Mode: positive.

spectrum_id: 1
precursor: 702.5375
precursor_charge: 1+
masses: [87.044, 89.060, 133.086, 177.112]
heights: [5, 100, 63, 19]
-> C35H76NO12+; most likely C35H72O12 as [M+NH4]+. No structure assigned. Likely class: Organooxygen compounds. (p = 0.87). RT = 7.2 min.
Annotated peaks: 177.112 = C8H17O4+; 133.086 = C6H13O3+; 89.060 = C4H9O2+; 87.044 = C4H7O2+
Chance of each structure for C35H72O12 [M+NH4]+: 46% CCCCCCCCCCCCCOCCOCCOCCOCCOCCOCCOCCOCCOCCOCCOCCO; 4% CC(C)CCCCCCCCCCOCCOCCOCCOCCOCCOCCOCCOCCOCCOCCOCCO; 50% not listed

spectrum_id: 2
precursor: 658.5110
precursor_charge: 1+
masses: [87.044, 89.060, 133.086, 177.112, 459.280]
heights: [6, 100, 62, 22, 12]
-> C33H72NO11+; most likely C33H68O11 as [M+NH4]+. No structure assigned. (p = 0.78). RT = 7.2 min.
Annotated peaks: 459.280 = C20H43O11+; 177.112 = C8H17O4+; 133.086 = C6H13O3+; 89.060 = C4H9O2+; 87.044 = C4H7O2+
Chance of each structure for C33H68O11 [M+NH4]+: 23% C13-Alcohol-10-ethoxylate, CCCCCCCCCCCCCOCCOCCOCCOCCOCCOCCOCCOCCOCCOCCO; 20% CCCCCCCCCCCC(C)OCCOCCOCCOCCOCCOCCOCCOCCOCCOCCO; 5% CC(C)CCCCCCCCCCOCCOCCOCCOCCOCCOCCOCCOCCOCCOCCO; 52% not listed

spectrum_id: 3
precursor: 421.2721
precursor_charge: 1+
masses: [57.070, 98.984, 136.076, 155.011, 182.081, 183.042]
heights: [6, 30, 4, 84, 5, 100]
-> Tentative composition C21H42O6P+. (p = 0.58). RT = 7.3 min.
Annotated peaks: 183.042 = C5H12O5P+; 155.011 = C3H8O5P+; 98.984 = H4O4P+; 57.070 = C4H9+

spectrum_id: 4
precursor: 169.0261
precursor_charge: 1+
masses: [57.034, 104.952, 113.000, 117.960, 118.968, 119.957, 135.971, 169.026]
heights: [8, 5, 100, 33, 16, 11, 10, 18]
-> C4H10O5P+; most likely C4H9O5P as [M+H]+. No structure assigned. Likely class: Organic phosphoric acids and derivatives. This scan alone may not settle the call. (p = 0.84). RT = 7.3 min.
Annotated peaks: 169.026 = precursor; 113.000 = CH6O4P+; 57.034 = C3H5O+
Chance of each structure for C4H9O5P [M+H]+: 12% methyl oxiran-2-ylmethyl hydrogen phosphate, COP(=O)(O)OCC1CO1; 3% COP1(=O)OCC(O)CO1; 85% not listed

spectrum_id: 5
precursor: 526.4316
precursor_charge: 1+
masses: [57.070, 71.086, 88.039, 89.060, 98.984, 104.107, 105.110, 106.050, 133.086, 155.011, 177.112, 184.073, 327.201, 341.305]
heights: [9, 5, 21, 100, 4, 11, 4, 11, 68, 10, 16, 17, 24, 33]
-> Tentative composition C27H60NO8+. (p = 0.80). RT = 7.3 min.
Annotated peaks: 327.201 = C14H31O8+; 184.073 = C9H12O4+•; 71.086 = C5H11+; 57.070 = C4H9+

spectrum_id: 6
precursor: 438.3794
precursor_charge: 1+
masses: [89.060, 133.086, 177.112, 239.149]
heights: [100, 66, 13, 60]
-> C23H52NO6+; most likely C23H48O6 as [M+NH4]+. No structure assigned. (p = 0.89). RT = 7.3 min.
Annotated peaks: 239.149 = C10H23O6+
Chance of each structure for C23H48O6 [M+NH4]+: 20% 2-[2-[2-[2-(2-tridecoxyethoxy)ethoxy]ethoxy]ethoxy]ethanol, CCCCCCCCCCCCCOCCOCCOCCOCCOCCO; 11% CCCCCCCCCCCC(C)OCCOCCOCCOCCOCCO (in silico); 69% not listed

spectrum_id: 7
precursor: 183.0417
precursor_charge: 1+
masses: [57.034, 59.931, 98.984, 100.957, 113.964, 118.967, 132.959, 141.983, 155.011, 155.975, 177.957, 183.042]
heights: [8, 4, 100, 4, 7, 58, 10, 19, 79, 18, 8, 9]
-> C5H12O5P+; most likely C5H11O5P as [M+H]+. No structure assigned. Likely class: Organic phosphoric acids and derivatives. (p = 0.85). RT = 7.3 min.
Annotated peaks: 183.042 = precursor; 155.011 = C3H8O5P+; 98.984 = H4O4P+; 57.034 = C3H5O+
Chance of each structure for C5H11O5P [M+H]+: 20% ethyl oxiran-2-ylmethyl hydrogen phosphate, CCOP(=O)(O)OCC1CO1; 9% CCOP1(=O)OCC(CO)O1 (in silico); 3% CCOP1(=O)OCC(O)CO1 (in silico); 68% not listed

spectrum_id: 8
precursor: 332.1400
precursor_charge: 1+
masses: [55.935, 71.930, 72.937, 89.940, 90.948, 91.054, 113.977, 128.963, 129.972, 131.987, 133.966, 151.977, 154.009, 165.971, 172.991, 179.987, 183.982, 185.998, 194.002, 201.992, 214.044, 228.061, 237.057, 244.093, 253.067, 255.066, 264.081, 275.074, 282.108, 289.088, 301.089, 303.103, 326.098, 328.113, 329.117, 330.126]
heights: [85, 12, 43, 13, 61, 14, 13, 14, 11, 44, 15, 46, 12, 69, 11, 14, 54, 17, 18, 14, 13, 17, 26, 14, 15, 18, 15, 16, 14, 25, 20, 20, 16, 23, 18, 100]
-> Probably not a sample metabolite as such: iron adduct ion, FeC14H27N3ONa+. (p = 0.72). RT = 7.4 min

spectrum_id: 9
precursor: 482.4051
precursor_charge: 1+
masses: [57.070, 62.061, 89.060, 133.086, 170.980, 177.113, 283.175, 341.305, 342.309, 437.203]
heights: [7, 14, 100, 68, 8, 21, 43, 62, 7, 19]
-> C25H56NO7+; most likely C25H52O7 as [M+NH4]+. No structure assigned. (p = 0.83). RT = 7.4 min.
Annotated peaks: 283.175 = C12H27O7+; 57.070 = C4H9+
Chance of each structure for C25H52O7 [M+NH4]+: 30% CCCCCCCCCCCCCOCCOCCOCCOCCOCCOCCO; 6% CCCCCCCCCCCC(C)OCCOCCOCCOCCOCCOCCO (in silico); 64% not listed

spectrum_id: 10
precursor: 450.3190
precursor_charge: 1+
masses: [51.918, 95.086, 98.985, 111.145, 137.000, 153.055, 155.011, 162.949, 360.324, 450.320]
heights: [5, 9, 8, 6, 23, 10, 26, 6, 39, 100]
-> Tentative composition C24H45NNaO5+. This scan alone may not settle the call. (p = 0.72). RT = 7.4 min.
Annotated peaks: 450.320 = precursor; 360.324 = C22H43NNaO+; 153.055 = C8H9O3+; 95.086 = C7H11+

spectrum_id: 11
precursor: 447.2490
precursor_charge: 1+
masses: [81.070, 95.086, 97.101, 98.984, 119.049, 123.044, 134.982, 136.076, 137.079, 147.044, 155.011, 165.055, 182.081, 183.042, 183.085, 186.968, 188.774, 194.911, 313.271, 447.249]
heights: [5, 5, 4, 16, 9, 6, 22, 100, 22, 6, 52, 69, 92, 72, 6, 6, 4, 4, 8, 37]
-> C20H41NaO7P+; most likely C20H41O7P as [M+Na]+. No structure assigned. This scan alone may not settle the call. (p = 0.76). RT = 7.5 min.
Annotated peaks: 447.249 = precursor; 165.055 = C9H9O3+; 147.044 = C9H7O2+; 134.982 = CH5NaO4P+; 123.044 = C7H7O2+; 119.049 = C8H7O+; 97.101 = C7H13+; 95.086 = C7H11+; 81.070 = C6H9+
Chance of each structure for C20H41O7P [M+Na]+: 43% CCCCCCCCCCCCCCCC(=O)OCC(O)COP(=O)(O)OC; 57% not listed

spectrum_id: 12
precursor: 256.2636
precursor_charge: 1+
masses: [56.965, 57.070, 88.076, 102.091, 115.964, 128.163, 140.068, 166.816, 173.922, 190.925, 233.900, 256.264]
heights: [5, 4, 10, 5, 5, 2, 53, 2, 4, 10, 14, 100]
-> Ion formula C16H34NO+; adduct and structure open. This scan alone may not settle the call. RT = 7.5 min

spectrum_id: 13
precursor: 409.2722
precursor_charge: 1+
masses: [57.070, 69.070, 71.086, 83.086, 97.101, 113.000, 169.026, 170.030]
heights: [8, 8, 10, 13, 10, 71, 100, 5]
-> C20H42O6P+; most likely C20H41O6P as [M+H]+. No structure assigned. (p = 0.89). RT = 7.5 min.
Annotated peaks: 169.026 = C4H10O5P+; 113.000 = CH6O4P+; 97.101 = C7H13+; 83.086 = C6H11+; 71.086 = C5H11+; 69.070 = C5H9+; 57.070 = C4H9+
Chance of each structure for C20H41O6P [M+H]+: 19% CCCCCCCCCCCCCCCC1OCC(COP(=O)(O)OC)O1 (in silico); 81% not listed

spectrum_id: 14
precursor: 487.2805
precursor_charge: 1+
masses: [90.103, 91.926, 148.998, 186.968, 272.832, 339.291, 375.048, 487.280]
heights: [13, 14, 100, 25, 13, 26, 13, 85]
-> Tentative composition C23H45NaO7P+. This scan alone may not settle the call. RT = 7.5 min

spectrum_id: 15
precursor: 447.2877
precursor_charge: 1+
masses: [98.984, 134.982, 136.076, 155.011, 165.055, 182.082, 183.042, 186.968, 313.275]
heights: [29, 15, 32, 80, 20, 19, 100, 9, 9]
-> Tentative composition C28H40NaO3+. This ion alone may not settle the call. (p = 0.75). RT = 7.5 min.
Annotated peaks: 183.042 = C10H8NaO2+; 165.055 = C9H9O3+

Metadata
Source: Mus musculus
Acquired on: Q Exactive
Extract: methanol-water (1:1)
Method: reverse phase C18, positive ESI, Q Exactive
Data set: ABX 3D Mouse Plates 1-16
